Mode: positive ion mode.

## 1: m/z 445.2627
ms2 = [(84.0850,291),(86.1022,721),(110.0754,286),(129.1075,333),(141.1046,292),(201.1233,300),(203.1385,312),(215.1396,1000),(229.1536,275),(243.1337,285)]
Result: Best ion formula, uncertain: C20H37N4O7+. Retention 3.3 min.
Peaks: 243.1337 C11H19N2O4+; 215.1396 C10H19N2O3+; 203.1385 C9H19N2O3+; 201.1233 C9H17N2O3+

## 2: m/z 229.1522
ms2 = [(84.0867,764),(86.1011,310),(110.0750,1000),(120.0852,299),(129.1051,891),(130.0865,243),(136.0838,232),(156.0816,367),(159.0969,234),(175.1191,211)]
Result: Best ion formula, uncertain: C11H21N2O3+. Possibly formed in the source. Much of the strong signal is not assigned to this ion. Retention 3.3 min.

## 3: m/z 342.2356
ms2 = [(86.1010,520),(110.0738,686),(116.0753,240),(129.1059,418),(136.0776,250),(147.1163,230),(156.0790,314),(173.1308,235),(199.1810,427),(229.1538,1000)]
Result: The ion is C17H32N3O4+. A better scan would help confirm this. Retention 3.3 min.

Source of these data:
Source: Mus musculus
Mass spectrometer: maXis 4G
This injection: treatment: taurocholic acid gavage; extract: methanol-water (7:3); material: jejunum
Dataset: Bile acids gavage experiment
